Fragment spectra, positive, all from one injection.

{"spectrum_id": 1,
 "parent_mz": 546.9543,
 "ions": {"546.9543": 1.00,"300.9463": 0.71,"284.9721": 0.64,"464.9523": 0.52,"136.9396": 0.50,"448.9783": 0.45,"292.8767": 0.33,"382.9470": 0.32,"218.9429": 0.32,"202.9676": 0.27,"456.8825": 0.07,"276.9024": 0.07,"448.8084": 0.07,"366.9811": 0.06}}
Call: Reads as inorganic or metal-containing ion. Retention 0.4 min.

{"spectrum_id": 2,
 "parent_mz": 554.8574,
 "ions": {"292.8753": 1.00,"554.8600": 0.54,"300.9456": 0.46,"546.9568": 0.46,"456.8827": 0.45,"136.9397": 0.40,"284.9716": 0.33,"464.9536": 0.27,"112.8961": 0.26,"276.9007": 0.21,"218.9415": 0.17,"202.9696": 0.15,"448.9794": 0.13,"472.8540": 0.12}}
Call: Reads as inorganic or metal-containing ion. Retention 0.4 min.

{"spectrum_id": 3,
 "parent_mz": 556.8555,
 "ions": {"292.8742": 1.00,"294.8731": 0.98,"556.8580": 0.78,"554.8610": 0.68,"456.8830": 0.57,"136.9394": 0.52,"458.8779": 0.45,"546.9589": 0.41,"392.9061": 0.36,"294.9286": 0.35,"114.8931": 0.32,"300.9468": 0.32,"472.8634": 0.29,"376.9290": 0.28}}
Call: Reads as inorganic or metal-containing ion. Retention 0.4 min.

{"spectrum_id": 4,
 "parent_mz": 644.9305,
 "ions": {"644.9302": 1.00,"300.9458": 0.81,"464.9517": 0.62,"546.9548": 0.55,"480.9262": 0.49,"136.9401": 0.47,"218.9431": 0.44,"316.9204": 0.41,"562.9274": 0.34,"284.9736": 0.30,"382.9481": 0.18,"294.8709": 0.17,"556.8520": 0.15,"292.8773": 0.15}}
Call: Reads as inorganic or metal-containing ion. Retention 0.4 min.

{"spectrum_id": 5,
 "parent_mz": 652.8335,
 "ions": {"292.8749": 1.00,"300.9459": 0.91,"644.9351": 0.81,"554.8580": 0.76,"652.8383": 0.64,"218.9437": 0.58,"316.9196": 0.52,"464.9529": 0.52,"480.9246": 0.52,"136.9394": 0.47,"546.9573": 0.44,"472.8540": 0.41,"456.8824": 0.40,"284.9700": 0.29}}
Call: Reads as inorganic or metal-containing ion. Retention 0.4 min.

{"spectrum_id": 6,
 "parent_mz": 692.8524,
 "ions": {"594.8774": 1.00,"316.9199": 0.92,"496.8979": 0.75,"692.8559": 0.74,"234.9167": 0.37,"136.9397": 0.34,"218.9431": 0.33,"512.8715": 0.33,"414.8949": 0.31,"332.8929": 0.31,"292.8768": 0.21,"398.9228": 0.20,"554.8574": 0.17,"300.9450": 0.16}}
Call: Reads as inorganic or metal-containing ion. Retention 0.4 min.

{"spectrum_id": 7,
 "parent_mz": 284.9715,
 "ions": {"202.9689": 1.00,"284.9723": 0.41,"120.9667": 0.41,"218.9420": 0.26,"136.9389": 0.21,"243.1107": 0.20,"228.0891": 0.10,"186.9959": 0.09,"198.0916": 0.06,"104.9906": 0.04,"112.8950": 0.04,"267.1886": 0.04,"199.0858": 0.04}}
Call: Probably not a sample metabolite as such: salt cluster ion, C6H9O6Na3K+. Retention 0.4 min.

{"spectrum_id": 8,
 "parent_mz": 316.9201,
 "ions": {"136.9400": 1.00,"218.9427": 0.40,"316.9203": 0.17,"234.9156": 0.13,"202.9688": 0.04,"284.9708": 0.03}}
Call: Probably not a sample metabolite as such: salt cluster ion, C4H9O8PNaK2+. Retention 0.5 min.

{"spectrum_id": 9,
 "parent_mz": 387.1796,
 "ions": {"387.1787": [1.00, "precursor"],"105.0706": [0.88, "C8H9+"],"347.1841": 0.13,"121.0650": [0.09, "C8H9O+"],"347.0245": 0.06,"267.1223": [0.05, "C14H19O5+ loss of C8H8O"],"119.0502": 0.04,"281.1024": 0.03,"347.1299": 0.03}}
Call: Ion C22H27O6+, likely [M+H]+ of C22H26O6; structure open. Retention 0.5 min.
Chance of each structure for C22H26O6 [M+H]+: 0.51 Cc1ccc(C2OC3COC(c4ccc(C)cc4)OC3C(C(O)CO)O2)cc1; 0.05 Cc1ccc(C2OCC(C3OC(c4ccc(C)cc4)OC3C(O)CO)O2)cc1; 0.04 Cc1ccc(C2OCC(C(O)C(O)C3COC(c4ccc(C)cc4)O3)O2)cc1; 0.40 none of these

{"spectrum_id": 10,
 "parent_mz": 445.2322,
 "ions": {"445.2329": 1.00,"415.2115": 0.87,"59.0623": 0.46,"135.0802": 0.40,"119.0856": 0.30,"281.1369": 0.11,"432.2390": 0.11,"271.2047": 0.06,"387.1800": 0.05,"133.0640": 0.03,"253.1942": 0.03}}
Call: The ion is C24H33N2O6+. This ion alone may not settle the call. Retention 0.5 min.

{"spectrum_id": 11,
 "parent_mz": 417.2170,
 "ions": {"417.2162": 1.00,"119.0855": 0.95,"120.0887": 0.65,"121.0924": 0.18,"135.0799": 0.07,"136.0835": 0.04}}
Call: Formula candidates: C26H29N2O3+ 0.64. If right, neutral C26H28N2O3, [M+H]+. If C26H29N2O3+: main product ions: 135.0799 C9H11O+, 119.0855 C9H11+. Retention 0.6 min.

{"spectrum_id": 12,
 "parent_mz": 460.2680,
 "ions": {"460.2695": [1.00, "precursor"],"415.2115": [0.66, "C24H31O6+ loss of C2H7N"],"119.0860": [0.52, "C9H11+"],"135.0804": [0.15, "C9H11O+"],"437.1935": 0.14,"281.1381": [0.08, "C15H21O5+ loss of C11H17NO"]}}
Call: Best ion formula, uncertain: C26H38NO6+. Retention 0.6 min.

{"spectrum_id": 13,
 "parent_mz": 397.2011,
 "ions": {"286.1432": 1.00,"201.0539": [0.82, "C12H9O3+ loss of C12H20O2"],"397.1981": [0.42, "precursor"],"119.0847": [0.39, "C9H11+"],"143.0493": [0.14, "C10H7O+"],"171.0431": [0.13, "C11H7O2+"],"135.0443": [0.09, "C8H7O2+"],"173.0590": [0.06, "C11H9O2+"],"115.0524": 0.05,"133.0651": 0.03,"171.1159": 0.03,"159.0453": 0.03}}
Call: The ion is C24H29O5+. This scan alone may not settle the call. Retention 0.6 min.
Chance of each structure for C24H30O6 [M+H-H2O]+: 0.17 Dimethyldibenzylidene sorbitol, Cc1ccc(C2OC3COC(c4ccc(C)c(C)c4)OC3C(C(O)CO)O2)cc1C; 0.06 Cc1ccc(C)c(C2OC3COC(c4cc(C)ccc4C)OC3C(C(O)CO)O2)c1; 0.77 none of these

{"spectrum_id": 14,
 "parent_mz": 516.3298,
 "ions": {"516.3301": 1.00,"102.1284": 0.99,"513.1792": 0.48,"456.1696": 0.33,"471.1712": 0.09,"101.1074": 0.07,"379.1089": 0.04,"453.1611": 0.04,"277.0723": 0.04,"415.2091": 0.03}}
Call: Small ions: 102.1284 C6H16N+, 101.1074 C5H13N2+. Retention 0.6 min.

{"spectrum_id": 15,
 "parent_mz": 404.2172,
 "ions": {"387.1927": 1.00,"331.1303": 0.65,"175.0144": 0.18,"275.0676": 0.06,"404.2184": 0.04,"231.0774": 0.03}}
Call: Reads as metal adduct ion. Retention 0.7 min.

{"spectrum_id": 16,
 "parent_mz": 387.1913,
 "ions": {"331.1303": [1.00, "C17H19N2O5+ loss of C4H8"],"387.1931": [0.97, "precursor"],"175.0150": 0.37,"370.1854": 0.27,"314.1232": 0.21,"275.0677": [0.10, "C13H11N2O5+ loss of C8H16"],"231.0774": [0.06, "C12H11N2O3+ loss of C9H16O2"],"313.1197": [0.06, "C17H17N2O4+ loss of C4H10O"],"83.0501": 0.03,"227.0466": 0.03}}
Call: Best ion formula, uncertain: C21H27N2O5+. This ion alone may not settle the call. Retention 0.8 min.

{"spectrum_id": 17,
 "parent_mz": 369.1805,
 "ions": {"313.1194": [1.00, "C17H17N2O4+ loss of C4H8"],"369.1831": [0.56, "precursor"],"257.0583": 0.16,"83.0500": [0.12, "C5H7O+"],"175.0150": 0.07,"227.0450": [0.04, "C12H7N2O3+ loss of C9H18O"]}}
Call: Best ion formula, uncertain: C21H25N2O4+. Retention 0.8 min.

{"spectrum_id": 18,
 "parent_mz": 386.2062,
 "ions": {"369.1820": [1.00, "C19H30O5P+ loss of NH3"],"313.1199": [0.93, "C15H22O5P+ loss of C4H11N"],"386.2088": [0.11, "precursor"],"257.0565": [0.09, "C11H14O5P+ loss of C8H19N"],"83.0500": [0.07, "C5H7O+"],"175.0149": [0.04, "C6H8O4P+"]}}
Call: Best ion formula, uncertain: C19H33NO5P+. Retention 0.9 min.

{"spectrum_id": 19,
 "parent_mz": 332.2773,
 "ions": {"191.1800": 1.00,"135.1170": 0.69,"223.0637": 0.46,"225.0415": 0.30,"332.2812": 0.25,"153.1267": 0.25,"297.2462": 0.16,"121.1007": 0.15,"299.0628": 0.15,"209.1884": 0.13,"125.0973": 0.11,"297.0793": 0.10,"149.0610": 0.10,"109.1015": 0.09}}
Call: Small ions: 121.1007 C9H13+, 109.1015 C8H13+. Retention 0.9 min.

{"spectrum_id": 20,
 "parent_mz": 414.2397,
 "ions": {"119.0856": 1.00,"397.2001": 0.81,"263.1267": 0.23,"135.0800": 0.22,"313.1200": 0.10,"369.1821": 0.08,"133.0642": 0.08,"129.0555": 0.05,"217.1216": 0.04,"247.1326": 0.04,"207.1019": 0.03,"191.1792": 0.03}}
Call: Small ions: 119.0856 C9H11+. Formula candidates: C21H37NO5P+ 0.15. Retention 0.9 min.

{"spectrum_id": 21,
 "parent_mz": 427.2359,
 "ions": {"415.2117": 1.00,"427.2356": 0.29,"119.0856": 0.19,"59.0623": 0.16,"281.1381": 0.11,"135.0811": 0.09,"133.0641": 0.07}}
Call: Small ions: 135.0811 C9H11O+, 119.0856 C9H11+. Retention 0.9 min.

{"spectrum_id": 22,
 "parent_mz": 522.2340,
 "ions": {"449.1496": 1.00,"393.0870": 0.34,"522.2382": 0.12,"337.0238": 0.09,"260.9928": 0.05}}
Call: Formula candidates: C23H40NO10S+ 0.17. Retention 0.9 min.

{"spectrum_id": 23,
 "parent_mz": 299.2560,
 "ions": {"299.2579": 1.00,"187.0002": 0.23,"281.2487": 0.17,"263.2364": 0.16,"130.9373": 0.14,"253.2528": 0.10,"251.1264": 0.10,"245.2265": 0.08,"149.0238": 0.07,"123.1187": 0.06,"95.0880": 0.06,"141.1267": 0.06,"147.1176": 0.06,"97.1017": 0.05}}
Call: Ion C18H35O3+, likely [M+H]+ of C18H34O3; structure open. Retention 1.0 min.

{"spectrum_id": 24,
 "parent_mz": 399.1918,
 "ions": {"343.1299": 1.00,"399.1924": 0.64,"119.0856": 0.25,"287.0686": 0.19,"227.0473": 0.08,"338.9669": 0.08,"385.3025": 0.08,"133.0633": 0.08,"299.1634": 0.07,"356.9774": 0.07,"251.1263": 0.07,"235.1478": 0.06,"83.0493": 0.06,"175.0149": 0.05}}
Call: Neutral losses: C4H8 to 343.1299. Small ions: 119.0856 C9H11+. Retention 1.0 min.

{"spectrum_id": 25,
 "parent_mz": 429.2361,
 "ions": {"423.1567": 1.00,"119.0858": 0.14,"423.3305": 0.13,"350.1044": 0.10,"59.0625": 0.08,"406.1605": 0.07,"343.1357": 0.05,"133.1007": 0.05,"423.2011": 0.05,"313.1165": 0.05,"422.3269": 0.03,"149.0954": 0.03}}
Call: Small ions: 133.1007 C10H13+, 119.0858 C9H11+. Retention 1.0 min.

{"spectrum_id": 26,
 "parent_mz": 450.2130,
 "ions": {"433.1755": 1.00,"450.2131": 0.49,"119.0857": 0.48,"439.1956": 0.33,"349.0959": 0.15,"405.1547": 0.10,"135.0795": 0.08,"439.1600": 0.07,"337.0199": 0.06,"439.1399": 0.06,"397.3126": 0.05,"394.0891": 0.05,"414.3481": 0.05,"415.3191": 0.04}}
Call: Neutral losses: C2H7N to 405.1547. Small ions: 119.0857 C9H11+. Retention 1.0 min.

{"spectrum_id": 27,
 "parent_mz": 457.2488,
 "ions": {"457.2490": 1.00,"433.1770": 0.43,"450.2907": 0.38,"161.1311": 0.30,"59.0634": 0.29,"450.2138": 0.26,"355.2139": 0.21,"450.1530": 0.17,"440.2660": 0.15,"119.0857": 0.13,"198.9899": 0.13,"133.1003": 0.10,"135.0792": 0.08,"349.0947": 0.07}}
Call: Small ions: 119.0857 C9H11+. Retention 1.0 min.

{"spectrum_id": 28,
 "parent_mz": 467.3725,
 "ions": {"467.3710": [1.00, "precursor"],"449.3614": [0.73, "C28H49O4+ loss of H2O"],"431.3517": [0.66, "C28H47O3+ loss of 2 H2O"],"413.3380": 0.44,"403.3558": [0.24, "C27H47O2+ loss of CH2O2 + H2O"],"291.2275": 0.14,"351.2578": 0.12,"347.1519": 0.12,"389.3401": [0.12, "C26H45O2+ loss of C2H6O3"],"337.2392": [0.12, "C20H33O4+ loss of C8H18O"],"414.3059": 0.12,"277.0833": 0.11,"407.1564": 0.11,"351.1169": 0.10}}
Call: Best ion formula, uncertain: C28H51O5+. Retention 1.1 min.

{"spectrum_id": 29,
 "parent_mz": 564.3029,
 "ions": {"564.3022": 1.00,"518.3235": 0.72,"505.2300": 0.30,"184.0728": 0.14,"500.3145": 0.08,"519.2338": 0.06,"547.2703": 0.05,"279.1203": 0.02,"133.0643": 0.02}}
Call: Neutral losses: C3H9N to 505.2300. Formula candidates: C28H48NNaO7P+ 0.20. Retention 1.1 min.

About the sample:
Run type: pooled QC
Title: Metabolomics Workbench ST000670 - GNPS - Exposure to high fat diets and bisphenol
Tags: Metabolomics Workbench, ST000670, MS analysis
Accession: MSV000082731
